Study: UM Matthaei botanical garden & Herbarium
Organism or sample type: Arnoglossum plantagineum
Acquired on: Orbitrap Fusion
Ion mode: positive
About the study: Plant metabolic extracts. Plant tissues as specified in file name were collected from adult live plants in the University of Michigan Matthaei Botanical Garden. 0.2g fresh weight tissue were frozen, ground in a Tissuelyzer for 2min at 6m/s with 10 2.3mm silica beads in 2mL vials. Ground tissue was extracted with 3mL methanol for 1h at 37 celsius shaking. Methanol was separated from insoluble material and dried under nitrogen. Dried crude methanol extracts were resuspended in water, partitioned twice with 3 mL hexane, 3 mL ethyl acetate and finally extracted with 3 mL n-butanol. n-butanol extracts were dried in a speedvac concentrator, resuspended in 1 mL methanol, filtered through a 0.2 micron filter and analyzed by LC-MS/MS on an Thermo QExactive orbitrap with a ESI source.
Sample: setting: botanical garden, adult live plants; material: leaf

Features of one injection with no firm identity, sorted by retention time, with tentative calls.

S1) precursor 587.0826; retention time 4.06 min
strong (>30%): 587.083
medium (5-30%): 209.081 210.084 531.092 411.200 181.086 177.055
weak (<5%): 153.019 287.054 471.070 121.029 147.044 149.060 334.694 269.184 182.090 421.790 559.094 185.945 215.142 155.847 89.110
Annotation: Tentative composition C30H19O13+. This scan alone may not settle the call.

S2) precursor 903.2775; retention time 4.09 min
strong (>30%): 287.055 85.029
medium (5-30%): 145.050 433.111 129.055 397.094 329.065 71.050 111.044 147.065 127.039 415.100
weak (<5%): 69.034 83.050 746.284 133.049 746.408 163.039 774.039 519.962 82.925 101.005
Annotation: [M+H]+ of C39H50O24; a weak lead is CC1OC(OCC2OC(OC3C(Oc4c(-c5ccc(O)cc5)oc5cc(OC6OC(C)C(O)C(O)C6O)cc(O)c5c4=O)OC(CO)C(O)C3O)C(O)C(O)C2O)C(O)C(O)C1O or something close to it.
Possible structures for C39H50O24 [M+H]+ (probability): CC1OC(Oc2c(-c3ccc(O)cc3)oc3cc(OC4OC(C)C(O)C(O)C4OC4OC(CO)C(O)C(O)C4OC4OC(CO)C(O)C(O)C4O)cc(O)c3c2=O)C(O)C(O)C1O 13%; CC1OC(OCC2OC(OC3C(Oc4c(-c5ccc(O)cc5)oc5cc(OC6OC(C)C(O)C(O)C6O)cc(O)c5c4=O)OC(CO)C(O)C3O)C(O)C(O)C2O)C(O)C(O)C1O 8%; CC1OC(OC2C(O)C(C)OC(Oc3cc(O)c4c(=O)c(OC5OC(COC6OC(CO)C(O)C(O)C6O)C(O)C(O)C5O)c(-c5ccc(O)cc5)oc4c3)C2O)C(O)C(O)C1O 7%; CC1OC(Oc2cc(O)c3c(=O)c(OC4OC(C)C(OC5OC(CO)C(O)C(O)C5O)C(O)C4O)c(-c4ccc(O)cc4)oc3c2)C(O)C(O)C1OC1OC(CO)C(O)C(O)C1O 4%; other 68%
Fragment ions: 397.094 C21H17O8+; 329.065 C17H13O7+; 287.055 C15H11O6+; 147.065 C6H11O4+; 145.050 C6H9O4+; 133.049 C5H9O4+; 129.055 C6H9O3+; 127.039 C6H7O3+; 111.044 C6H7O2+; 85.029 C4H5O2+; 83.050 C5H7O+; 71.050 C4H7O+; 69.034 C4H5O+

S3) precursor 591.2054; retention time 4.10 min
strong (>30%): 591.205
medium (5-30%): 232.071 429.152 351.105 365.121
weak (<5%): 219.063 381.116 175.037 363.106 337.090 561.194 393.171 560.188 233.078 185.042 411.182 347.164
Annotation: [M+Na]+ of C27H36O13; a weak lead is Citrusin B, COc1cc(C(O)C(CO)Oc2c(OC)cc(C=CCO)cc2OC)ccc1OC1OC(CO)C(O)C(O)C1O or something close to it. Class: Lignan glycosides.
Possible structures for C27H36O13 [M+Na]+ (probability): Citrusin B, COc1cc(C(O)C(CO)Oc2c(OC)cc(C=CCO)cc2OC)ccc1OC1OC(CO)C(O)C(O)C1O 61%; other 39%
Fragment ions: 591.205 C27H36NaO13+ (precursor); 561.194 C26H34NaO12+ loss of CH2O; 429.152 C21H26NaO8+; 393.171 C24H25O5+; 381.116 C16H22NaO9+; 365.121 C16H22NaO8+; 363.106 C16H20NaO8+; 351.105 C15H20NaO8+; 337.090 C14H18NaO8+; 232.071 C11H13NaO4+•; 219.063 C10H12NaO4+; 175.037 C8H8NaO3+

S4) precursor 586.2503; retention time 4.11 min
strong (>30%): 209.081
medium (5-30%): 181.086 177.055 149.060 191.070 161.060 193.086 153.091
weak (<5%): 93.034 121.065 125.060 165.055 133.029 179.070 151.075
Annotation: [M+NH4]+ of C27H36O13; a weak lead is Citrusin B, COc1cc(C(O)C(CO)Oc2c(OC)cc(C=CCO)cc2OC)ccc1OC1OC(CO)C(O)C(O)C1O or something close to it.
Possible structures for C27H36O13 [M+NH4]+ (probability): Citrusin B, COc1cc(C(O)C(CO)Oc2c(OC)cc(C=CCO)cc2OC)ccc1OC1OC(CO)C(O)C(O)C1O 30%; Guaiacylglycerol beta-sinapyl ether 7-O-glucoside, COc1cc(C(OC2OC(CO)C(O)C(O)C2O)C(CO)Oc2c(OC)cc(C=CCO)cc2OC)ccc1O 11%; COc1cc(C(O)C(CO)Oc2c(OC)cc(C=CCOC3OC(CO)C(O)C(O)C3O)cc2OC)ccc1O 3%; other 56%
Fragment ions: 209.081 C11H13O4+; 193.086 C11H13O3+; 191.070 C11H11O3+; 181.086 C10H13O3+; 177.055 C10H9O3+; 161.060 C10H9O2+; 153.091 C9H13O2+; 149.060 C9H9O2+; 93.034 C6H5O+

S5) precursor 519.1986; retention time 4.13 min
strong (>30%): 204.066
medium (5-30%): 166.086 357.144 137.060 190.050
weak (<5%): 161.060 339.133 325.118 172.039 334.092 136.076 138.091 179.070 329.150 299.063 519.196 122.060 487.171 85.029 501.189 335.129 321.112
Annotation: Formula candidates: C25H31N2O10+ (score 0.26, explains 100%).

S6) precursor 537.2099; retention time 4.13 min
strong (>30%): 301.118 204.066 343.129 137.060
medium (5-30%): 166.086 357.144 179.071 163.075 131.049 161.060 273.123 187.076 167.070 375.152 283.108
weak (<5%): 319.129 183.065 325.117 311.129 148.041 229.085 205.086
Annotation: Tentative composition C25H33N2O11+.
Fragment ions: 357.144 C19H21N2O5+; 343.129 C18H19N2O5+; 301.118 C16H17N2O4+; 283.108 C16H15N2O3+; 273.123 C15H17N2O3+; 204.066 C11H10NO3+; 187.076 C12H11O2+; 179.071 C10H11O3+; 167.070 C9H11O3+; 166.086 C9H12NO2+; 163.075 C10H11O2+; 161.060 C10H9O2+; 137.060 C8H9O2+; 131.049 C9H7O+

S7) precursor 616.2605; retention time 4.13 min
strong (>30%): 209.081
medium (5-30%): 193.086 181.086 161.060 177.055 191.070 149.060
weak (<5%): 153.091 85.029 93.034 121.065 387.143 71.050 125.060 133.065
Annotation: [M+NH4]+ of C28H38O14; a weak lead is COc1cc(C=CCO)cc(OC)c1OC(CO)C(O)c1cc(OC)c(OC2OC(CO)C(O)C(O)C2O)c(OC)c1 or something close to it. Class: Lignan glycosides.
Possible structures for C28H38O14 [M+NH4]+ (probability): COc1cc(C=CCO)cc(OC)c1OC(CO)C(O)c1cc(OC)c(OC2OC(CO)C(O)C(O)C2O)c(OC)c1 11%; COc1cc(C(O)C(COC2OC(CO)C(O)C(O)C2O)Oc2c(OC)cc(C=CCO)cc2OC)cc(OC)c1O 9%; COc1cc(C(O)C(CO)Oc2c(OC)cc(C=CCOC3OC(CO)C(O)C(O)C3O)cc2OC)cc(OC)c1O 4%; COc1cc(C(O)C(COC2C(O)OC(CO)C(O)C2O)Oc2c(OC)cc(C=CCO)cc2OC)cc(OC)c1O 3%; other 73%
Fragment ions: 209.081 C11H13O4+; 193.086 C11H13O3+; 191.070 C11H11O3+; 181.086 C10H13O3+; 177.055 C10H9O3+; 161.060 C10H9O2+; 153.091 C9H13O2+; 149.060 C9H9O2+

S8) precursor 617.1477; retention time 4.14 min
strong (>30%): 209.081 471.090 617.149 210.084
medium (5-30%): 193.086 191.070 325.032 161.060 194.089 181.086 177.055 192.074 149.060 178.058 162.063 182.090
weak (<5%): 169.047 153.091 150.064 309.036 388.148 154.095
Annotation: Likely Quercetin-3,7-O-alpha-L-dirhamnopyranoside, CC1OC(Oc2cc(O)c3c(=O)c(OC4OC(C)C(O)C(O)C4O)c(-c4ccc(O)c(O)c4)oc3c2)C(O)C(O)C1O or a close isomer (C27H30O15, [M+Na]+). Class: Flavonoids.
Possible structures for C27H30O15 [M+Na]+ (probability): Quercetin-3,7-O-alpha-L-dirhamnopyranoside, CC1OC(Oc2cc(O)c3c(=O)c(OC4OC(C)C(O)C(O)C4O)c(-c4ccc(O)c(O)c4)oc3c2)C(O)C(O)C1O 19%; other 81%
Fragment ions: 617.149 C27H30NaO15+ (precursor); 471.090 C21H20NaO11+; 325.032 C15H10NaO7+; 209.081 C11H13O4+; 193.086 C11H13O3+; 191.070 C11H11O3+; 181.086 C10H13O3+; 177.055 C10H9O3+; 169.047 C6H10NaO4+; 161.060 C10H9O2+; 149.060 C9H9O2+

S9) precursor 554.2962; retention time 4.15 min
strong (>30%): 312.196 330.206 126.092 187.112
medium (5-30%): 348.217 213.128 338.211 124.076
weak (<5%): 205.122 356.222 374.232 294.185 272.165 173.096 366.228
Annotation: Tentative composition C28H44NO10+.
Fragment ions: 348.217 C20H30NO4+; 330.206 C20H28NO3+; 312.196 C20H26NO2+; 213.128 C15H17O+; 187.112 C13H15O+; 126.092 C7H12NO+; 124.076 C7H10NO+

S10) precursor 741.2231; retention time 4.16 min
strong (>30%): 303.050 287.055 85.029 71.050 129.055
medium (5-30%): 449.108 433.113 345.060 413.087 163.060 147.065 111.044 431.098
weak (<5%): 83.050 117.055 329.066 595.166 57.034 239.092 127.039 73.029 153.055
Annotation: [M+H]+ of C33H40O19; a weak lead is CC1OC(OC2C(C)OC(Oc3c(-c4ccc(O)c(O)c4)oc4cc(O)cc(O)c4c3=O)C(OC3OC(C)C(O)C(O)C3O)C2O)C(O)C(O)C1O or something close to it.
Fragment ions: 449.108 C21H21O11+; 433.113 C21H21O10+; 431.098 C21H19O10+; 413.087 C21H17O9+; 345.060 C17H13O8+; 329.066 C17H13O7+; 303.050 C15H11O7+; 287.055 C15H11O6+; 163.060 C6H11O5+; 147.065 C6H11O4+; 129.055 C6H9O3+; 117.055 C5H9O3+; 111.044 C6H7O2+; 85.029 C4H5O2+; 83.050 C5H7O+; 71.050 C4H7O+

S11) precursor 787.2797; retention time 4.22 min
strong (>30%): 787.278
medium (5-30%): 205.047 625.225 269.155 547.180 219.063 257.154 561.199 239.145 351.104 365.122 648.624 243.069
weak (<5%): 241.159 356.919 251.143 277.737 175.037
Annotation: C37H48NaO17+; most likely C37H48O17 as [M+Na]+. No structure assigned. This scan alone may not settle the call.
Fragment ions: 787.278 C37H48NaO17+ (precursor); 625.225 C31H38NaO12+; 351.104 C15H20NaO8+; 269.155 C18H21O2+; 257.154 C17H21O2+; 251.143 C18H19O+; 241.159 C17H21O+; 219.063 C10H12NaO4+; 205.047 C9H10NaO4+; 175.037 C8H8NaO3+

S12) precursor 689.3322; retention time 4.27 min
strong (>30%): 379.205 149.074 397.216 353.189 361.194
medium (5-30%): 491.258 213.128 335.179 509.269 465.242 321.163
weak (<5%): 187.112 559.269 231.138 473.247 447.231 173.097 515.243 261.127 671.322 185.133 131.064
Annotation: Mass differences fit C6H12O6 to 509.269.

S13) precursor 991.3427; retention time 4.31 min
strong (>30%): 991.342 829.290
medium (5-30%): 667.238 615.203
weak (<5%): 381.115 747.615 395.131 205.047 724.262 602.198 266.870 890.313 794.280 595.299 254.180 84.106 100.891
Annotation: Tentative composition C45H60NaO23+.
Fragment ions: 991.342 C45H60NaO23+ (precursor); 829.290 C39H50NaO18+; 667.238 C33H40NaO13+; 615.203 C29H36NaO13+; 595.299 C27H47O14+; 395.131 C17H24NaO9+; 381.115 C16H22NaO9+; 205.047 C9H10NaO4+

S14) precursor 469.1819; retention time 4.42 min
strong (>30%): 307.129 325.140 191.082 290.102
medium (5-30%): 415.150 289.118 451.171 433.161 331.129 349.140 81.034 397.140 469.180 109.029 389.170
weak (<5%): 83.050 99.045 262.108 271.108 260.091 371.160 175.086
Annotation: Tentative composition C21H29N2O10+.
Fragment ions: 469.180 C21H29N2O10+ (precursor); 451.171 C21H27N2O9+ loss of H2O; 433.161 C21H25N2O8+ loss of 2 H2O; 415.150 C21H23N2O7+ loss of 3 H2O; 397.140 C21H21N2O6+ loss of H8O4; 389.170 C20H25N2O6+ loss of CH4O4; 349.140 C17H21N2O6+; 331.129 C17H19N2O5+; 325.140 C15H21N2O6+; 307.129 C15H19N2O5+; 290.102 C15H16NO5+; 289.118 C15H17N2O4+; 191.082 C10H11N2O2+; 109.029 C6H5O2+; 81.034 C5H5O+

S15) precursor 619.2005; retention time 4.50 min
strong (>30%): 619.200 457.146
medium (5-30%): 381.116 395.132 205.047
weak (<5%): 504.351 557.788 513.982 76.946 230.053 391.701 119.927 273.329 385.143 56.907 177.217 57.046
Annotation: Tentative composition C30H35O14+. This scan alone may not settle the call.
